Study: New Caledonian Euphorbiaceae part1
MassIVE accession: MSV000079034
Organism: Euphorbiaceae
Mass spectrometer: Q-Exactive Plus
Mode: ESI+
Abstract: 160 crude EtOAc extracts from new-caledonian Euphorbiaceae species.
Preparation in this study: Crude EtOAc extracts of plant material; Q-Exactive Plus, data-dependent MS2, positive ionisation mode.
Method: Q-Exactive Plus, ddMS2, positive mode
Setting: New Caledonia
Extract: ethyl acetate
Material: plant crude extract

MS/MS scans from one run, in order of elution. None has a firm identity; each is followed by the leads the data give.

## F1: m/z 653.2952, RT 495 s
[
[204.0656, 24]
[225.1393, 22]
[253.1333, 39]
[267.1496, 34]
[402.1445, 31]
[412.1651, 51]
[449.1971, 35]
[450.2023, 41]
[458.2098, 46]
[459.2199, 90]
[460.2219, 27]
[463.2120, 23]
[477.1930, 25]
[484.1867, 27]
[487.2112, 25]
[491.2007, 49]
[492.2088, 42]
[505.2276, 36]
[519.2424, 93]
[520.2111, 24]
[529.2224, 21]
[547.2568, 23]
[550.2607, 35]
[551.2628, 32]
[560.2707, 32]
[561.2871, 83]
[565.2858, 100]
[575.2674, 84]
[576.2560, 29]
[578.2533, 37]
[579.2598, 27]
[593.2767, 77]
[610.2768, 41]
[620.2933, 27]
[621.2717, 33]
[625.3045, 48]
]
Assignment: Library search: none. No formula scored well.

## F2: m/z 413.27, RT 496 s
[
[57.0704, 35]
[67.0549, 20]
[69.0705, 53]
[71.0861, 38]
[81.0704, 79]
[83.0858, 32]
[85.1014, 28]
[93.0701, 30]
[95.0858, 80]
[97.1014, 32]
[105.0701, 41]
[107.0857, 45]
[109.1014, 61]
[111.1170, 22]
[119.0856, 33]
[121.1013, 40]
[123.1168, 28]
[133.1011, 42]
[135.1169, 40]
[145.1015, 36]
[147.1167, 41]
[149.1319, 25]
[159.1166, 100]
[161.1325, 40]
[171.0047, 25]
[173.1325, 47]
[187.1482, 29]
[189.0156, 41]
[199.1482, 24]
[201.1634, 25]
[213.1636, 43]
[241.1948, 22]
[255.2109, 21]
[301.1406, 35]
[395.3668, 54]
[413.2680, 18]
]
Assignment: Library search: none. No formula scored well. Low-mass fragments fit 173.1325 C13H17+, 161.1325 C12H17+, 159.1166 C12H15+, 147.1167 C11H15+, 145.1015 C11H13+, 123.1168 C9H15+, 119.0856 C9H11+, 111.1170 C8H15+, 109.1014 C8H13+, 107.0857 C8H11+, 105.0701 C8H9+, 97.1014 C7H13+, 95.0858 C7H11+, 93.0701 C7H9+, 85.1014 C6H13+, 83.0858 C6H11+, 81.0704 C6H9+, 71.0861 C5H11+, 69.0705 C5H9+, 67.0549 C5H7+, 57.0704 C4H9+.

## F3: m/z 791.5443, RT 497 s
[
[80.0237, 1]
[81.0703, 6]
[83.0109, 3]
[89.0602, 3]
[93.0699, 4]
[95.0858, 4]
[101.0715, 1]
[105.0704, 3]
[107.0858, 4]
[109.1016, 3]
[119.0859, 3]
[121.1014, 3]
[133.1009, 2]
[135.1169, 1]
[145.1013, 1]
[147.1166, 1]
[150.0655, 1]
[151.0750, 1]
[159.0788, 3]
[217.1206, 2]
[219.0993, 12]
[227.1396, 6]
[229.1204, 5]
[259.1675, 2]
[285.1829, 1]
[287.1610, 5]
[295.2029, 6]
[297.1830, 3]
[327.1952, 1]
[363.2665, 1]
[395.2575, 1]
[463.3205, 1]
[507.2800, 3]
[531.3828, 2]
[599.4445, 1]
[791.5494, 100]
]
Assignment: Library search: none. No formula scored well. Low-mass fragments fit 147.1166 C11H15+, 145.1013 C11H13+, 119.0859 C9H11+, 109.1016 C8H13+, 107.0858 C8H11+, 105.0704 C8H9+, 101.0715 C4H9N2O+, 95.0858 C7H11+, 93.0699 C7H9+, 89.0602 C4H9O2+, 81.0703 C6H9+. Commonly read as 89.0602 (polyethylene glycol unit), though other structures fit.

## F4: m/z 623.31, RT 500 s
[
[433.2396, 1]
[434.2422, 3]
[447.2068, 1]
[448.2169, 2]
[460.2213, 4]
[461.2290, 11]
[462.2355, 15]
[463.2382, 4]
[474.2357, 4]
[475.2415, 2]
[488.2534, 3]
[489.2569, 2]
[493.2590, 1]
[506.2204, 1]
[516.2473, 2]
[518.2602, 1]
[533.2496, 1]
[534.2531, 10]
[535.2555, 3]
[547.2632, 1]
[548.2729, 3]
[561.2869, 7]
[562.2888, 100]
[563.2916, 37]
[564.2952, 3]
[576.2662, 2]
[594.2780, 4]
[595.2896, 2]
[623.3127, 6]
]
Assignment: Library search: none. No formula scored well.

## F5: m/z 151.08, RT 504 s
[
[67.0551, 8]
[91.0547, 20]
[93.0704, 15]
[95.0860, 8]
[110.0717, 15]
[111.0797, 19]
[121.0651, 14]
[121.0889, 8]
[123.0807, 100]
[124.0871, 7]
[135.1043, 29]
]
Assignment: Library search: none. No formula scored well.

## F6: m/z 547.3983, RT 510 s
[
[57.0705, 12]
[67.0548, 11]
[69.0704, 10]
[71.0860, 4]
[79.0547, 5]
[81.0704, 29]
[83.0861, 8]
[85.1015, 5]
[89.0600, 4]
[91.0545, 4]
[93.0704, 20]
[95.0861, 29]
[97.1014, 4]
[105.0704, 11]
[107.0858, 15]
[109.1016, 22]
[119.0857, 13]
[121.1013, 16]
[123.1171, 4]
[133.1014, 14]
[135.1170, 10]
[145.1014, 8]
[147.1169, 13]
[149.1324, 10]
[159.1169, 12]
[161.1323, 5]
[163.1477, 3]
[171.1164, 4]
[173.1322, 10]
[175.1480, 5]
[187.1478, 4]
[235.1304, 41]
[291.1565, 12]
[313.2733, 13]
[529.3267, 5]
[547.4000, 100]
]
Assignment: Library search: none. No formula scored well. Low-mass fragments fit 173.1322 C13H17+, 171.1164 C13H15+, 163.1477 C12H19+, 161.1323 C12H17+, 159.1169 C12H15+, 149.1324 C11H17+, 147.1169 C11H15+, 145.1014 C11H13+, 123.1171 C9H15+, 119.0857 C9H11+, 109.1016 C8H13+, 107.0858 C8H11+, 105.0704 C8H9+, 97.1014 C7H13+, 95.0861 C7H11+, 93.0704 C7H9+, 91.0545 C7H7+, 89.0600 C4H9O2+, 85.1015 C6H13+, 83.0861 C6H11+, 81.0704 C6H9+, 79.0547 C6H7+, 71.0860 C5H11+, 69.0704 C5H9+, 67.0548 C5H7+, 57.0705 C4H9+.

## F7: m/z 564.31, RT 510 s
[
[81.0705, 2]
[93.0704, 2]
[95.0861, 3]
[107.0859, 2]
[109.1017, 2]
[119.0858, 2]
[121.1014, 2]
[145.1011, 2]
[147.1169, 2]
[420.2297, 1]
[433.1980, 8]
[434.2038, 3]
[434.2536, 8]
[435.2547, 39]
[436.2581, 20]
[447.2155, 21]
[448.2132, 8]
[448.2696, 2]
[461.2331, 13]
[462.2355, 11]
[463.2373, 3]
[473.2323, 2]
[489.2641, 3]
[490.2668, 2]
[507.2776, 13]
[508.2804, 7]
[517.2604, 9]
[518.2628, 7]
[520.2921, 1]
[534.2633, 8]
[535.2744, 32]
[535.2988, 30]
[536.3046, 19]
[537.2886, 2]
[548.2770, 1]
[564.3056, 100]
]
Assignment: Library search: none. No formula scored well. Low-mass fragments fit 109.1017 C8H13+, 107.0859 C8H11+, 95.0861 C7H11+.

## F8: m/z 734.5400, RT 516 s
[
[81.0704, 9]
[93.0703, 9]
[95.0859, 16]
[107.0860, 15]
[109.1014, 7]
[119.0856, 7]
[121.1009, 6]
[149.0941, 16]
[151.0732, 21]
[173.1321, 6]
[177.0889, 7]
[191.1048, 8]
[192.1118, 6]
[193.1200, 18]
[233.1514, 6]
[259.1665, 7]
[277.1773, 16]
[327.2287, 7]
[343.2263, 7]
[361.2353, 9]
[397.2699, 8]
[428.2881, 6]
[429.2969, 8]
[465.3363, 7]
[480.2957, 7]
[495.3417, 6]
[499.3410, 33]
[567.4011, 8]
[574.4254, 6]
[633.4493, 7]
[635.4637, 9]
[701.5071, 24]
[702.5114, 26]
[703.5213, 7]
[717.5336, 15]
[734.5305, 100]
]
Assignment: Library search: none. No formula scored well. Low-mass fragments fit 173.1321 C13H17+, 119.0856 C9H11+, 109.1014 C8H13+, 107.0860 C8H11+, 95.0859 C7H11+, 93.0703 C7H9+, 81.0704 C6H9+.
